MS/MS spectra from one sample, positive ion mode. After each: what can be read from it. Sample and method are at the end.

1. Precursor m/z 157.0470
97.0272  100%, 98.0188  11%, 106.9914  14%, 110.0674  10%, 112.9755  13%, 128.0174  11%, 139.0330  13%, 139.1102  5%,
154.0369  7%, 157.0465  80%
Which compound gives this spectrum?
Ion formula probably C5H10NaO4+. Confidence 0.51. tR 60 s.
Fragment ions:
  157.0465 C5H10NaO4+ (precursor)
  97.0272 C5H5O2+ (H5NaO2 lost)
Structure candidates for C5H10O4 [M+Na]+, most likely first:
  Glycerine acetate, CC(=O)OCC(O)CO (20%)
  something else (80%)

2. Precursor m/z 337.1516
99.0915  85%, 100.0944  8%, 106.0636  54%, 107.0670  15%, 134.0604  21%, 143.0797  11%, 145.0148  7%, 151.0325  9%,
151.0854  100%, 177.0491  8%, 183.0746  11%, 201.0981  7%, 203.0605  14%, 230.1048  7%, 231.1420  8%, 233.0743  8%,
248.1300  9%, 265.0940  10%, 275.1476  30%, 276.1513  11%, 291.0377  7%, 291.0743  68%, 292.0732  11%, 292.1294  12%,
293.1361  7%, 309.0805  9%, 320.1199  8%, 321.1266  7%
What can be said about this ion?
Neutral losses: CH3NO to 292.1294. Fragments with one fitting formula: 99.0915 C5H11N2+. No formula scored well. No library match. tR 130 s.

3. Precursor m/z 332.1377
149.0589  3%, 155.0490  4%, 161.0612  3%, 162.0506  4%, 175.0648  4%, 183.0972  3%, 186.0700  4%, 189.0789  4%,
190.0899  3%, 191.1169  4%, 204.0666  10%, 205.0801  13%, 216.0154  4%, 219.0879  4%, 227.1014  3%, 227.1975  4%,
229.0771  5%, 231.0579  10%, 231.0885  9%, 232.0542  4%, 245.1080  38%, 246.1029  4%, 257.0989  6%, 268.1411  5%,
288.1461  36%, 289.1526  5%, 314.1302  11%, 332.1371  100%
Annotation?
Ion formula probably C18H19N3NaO2+. This ion alone may not settle the call. tR 174 s.

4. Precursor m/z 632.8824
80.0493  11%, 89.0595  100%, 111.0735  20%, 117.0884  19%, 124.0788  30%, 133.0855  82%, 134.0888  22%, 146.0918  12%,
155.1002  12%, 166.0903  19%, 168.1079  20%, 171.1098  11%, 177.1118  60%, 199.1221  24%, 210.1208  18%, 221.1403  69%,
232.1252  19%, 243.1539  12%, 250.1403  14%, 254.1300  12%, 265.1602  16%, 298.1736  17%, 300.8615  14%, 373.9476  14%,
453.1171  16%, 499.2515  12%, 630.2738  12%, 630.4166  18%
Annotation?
Fragments with one fitting formula: 133.0855 C6H13O3+, 89.0595 C4H9O2+, 80.0493 C5H6N+. No formula scored well. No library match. tR 258 s.

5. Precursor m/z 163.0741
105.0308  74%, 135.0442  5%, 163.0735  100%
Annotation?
Ion formula probably C10H11O2+. A better scan would help confirm this. tR 368 s.

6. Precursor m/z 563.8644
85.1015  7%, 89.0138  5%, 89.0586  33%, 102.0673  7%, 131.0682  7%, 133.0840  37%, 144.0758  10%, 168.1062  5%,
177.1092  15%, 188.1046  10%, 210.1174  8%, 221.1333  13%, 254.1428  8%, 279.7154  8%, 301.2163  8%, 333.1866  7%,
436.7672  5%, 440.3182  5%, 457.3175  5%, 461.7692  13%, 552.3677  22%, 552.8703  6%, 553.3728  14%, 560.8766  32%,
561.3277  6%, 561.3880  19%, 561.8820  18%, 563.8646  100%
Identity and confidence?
Fragments with one fitting formula: 89.0586 C4H9O2+, 85.1015 C6H13+. No formula scored well. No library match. tR 405 s.

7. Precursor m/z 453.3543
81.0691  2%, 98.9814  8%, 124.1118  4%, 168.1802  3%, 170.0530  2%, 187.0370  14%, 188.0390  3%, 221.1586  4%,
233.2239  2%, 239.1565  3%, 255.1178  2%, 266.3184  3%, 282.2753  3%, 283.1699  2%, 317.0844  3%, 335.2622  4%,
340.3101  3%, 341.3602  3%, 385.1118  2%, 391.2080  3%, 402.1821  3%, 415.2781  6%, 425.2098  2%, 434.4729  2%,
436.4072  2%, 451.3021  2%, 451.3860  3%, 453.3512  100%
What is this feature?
Fragments with one fitting formula: 124.1118 C8H14N+, 81.0691 C6H9+. No formula scored well. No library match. tR 523 s.

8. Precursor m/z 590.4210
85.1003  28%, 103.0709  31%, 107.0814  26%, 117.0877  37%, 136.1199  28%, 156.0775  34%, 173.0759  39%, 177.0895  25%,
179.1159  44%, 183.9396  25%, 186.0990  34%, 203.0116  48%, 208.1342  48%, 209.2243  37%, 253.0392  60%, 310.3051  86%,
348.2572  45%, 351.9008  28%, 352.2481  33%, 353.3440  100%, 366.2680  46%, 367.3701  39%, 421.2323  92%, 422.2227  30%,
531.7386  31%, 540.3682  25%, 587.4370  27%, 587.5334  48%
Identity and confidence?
Fragments with one fitting formula: 85.1003 C6H13+. No formula scored well. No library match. tR 534 s.

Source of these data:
Organism or sample type: Homo sapiens
Acquired on: maXis
Study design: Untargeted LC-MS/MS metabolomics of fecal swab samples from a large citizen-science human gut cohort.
Material: feces
Extract: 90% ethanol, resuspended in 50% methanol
Clinical group: unhealthy (not otherwise specified)
Title: AmericanGut3K dataset
Tags: Fecal
